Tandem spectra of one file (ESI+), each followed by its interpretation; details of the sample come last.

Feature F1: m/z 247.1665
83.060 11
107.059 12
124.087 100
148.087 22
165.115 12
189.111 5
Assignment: Fragments: 148.087 C8H10N3+, 124.087 C6H10N3+, 107.059 C6H7N2+. Tentative composition C12H19N6+. Estimated probability 0.74. RT 8.9 min.

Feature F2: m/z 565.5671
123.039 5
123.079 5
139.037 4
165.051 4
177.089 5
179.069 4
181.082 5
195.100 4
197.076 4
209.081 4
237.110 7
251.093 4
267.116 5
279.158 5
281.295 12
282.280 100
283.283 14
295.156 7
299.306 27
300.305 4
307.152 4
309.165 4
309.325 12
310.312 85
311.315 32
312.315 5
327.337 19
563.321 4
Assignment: Peaks explained: 310.312 C20H40NO+, 282.280 C18H36NO+. Likely N-[2-(hexadecanoylamino)ethyl]octadecanamide, CCCCCCCCCCCCCCCCCC(=O)NCCNC(=O)CCCCCCCCCCCCCCC or a close isomer (C36H72N2O2, [M+H]+). Likely class: Fatty Acyls. Estimated probability 0.75. RT 9.0 min.
Ranked candidates for C36H72N2O2 [M+H]+: N-[2-(hexadecanoylamino)ethyl]octadecanamide, CCCCCCCCCCCCCCCCCC(=O)NCCNC(=O)CCCCCCCCCCCCCCC, p=0.75; not listed, p=0.25

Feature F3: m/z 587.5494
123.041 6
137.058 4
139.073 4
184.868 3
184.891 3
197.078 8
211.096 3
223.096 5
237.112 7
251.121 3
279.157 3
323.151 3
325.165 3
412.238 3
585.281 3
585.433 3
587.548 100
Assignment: Tentative composition C36H72N2NaO2+. This ion alone may not settle the call. RT 9.0 min.

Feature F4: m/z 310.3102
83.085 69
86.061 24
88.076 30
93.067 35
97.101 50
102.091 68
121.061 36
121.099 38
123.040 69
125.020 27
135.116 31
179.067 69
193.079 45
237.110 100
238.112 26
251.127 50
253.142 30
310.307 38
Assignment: Tentative composition C20H40NO+. This scan alone may not settle the call. Some main peaks are unassigned, so the spectrum may be mixed. RT 9.2 min.

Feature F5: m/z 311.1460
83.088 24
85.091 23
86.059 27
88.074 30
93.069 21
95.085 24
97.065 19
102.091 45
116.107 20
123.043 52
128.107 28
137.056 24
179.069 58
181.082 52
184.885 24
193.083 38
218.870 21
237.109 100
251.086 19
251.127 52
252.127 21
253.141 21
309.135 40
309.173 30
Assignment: Tentative composition C14H24NaO6+. This scan alone may not settle the call. RT 9.2 min.

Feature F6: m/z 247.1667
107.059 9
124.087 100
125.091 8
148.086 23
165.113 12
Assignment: Fragment formulas: 148.086 C8H10N3+, 124.087 C6H10N3+. Tentative composition C12H19N6+. Estimated probability 0.74. RT 9.4 min.

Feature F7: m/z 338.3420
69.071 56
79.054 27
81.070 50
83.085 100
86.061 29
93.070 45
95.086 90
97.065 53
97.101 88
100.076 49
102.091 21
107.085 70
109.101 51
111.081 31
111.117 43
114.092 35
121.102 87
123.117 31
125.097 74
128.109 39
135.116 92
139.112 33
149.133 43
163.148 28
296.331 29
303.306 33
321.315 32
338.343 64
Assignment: Neutral losses: NH3 to 321.315, H2O + NH3 to 303.306, C2H2O to 296.331. Assigned ions: 135.116 C10H15+, 83.085 C6H11+. Likely formula C22H43NO ([M+H]+, ion C22H44NO+). Estimated probability 0.95. RT 9.6 min.

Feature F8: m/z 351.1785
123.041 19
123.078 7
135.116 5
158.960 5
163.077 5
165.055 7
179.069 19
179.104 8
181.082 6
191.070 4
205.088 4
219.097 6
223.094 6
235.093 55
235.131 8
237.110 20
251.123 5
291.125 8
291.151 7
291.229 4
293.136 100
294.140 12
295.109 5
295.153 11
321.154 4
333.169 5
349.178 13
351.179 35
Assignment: Fragments: 293.136 C14H22NaO5+, 237.110 C11H18NaO4+, 235.093 C11H16NaO4+. Likely formula C17H28O6 ([M+Na]+, ion C17H28NaO6+). Estimated probability 0.81. RT 9.6 min.

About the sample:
Sample origin: Ceratotherium simum simum
Acquired on: maXis
Study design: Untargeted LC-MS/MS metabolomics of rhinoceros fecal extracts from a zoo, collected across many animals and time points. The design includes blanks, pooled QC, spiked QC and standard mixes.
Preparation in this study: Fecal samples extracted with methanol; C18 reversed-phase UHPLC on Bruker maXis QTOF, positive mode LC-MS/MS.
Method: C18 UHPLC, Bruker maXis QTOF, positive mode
Extract: methanol
Material: feces
Data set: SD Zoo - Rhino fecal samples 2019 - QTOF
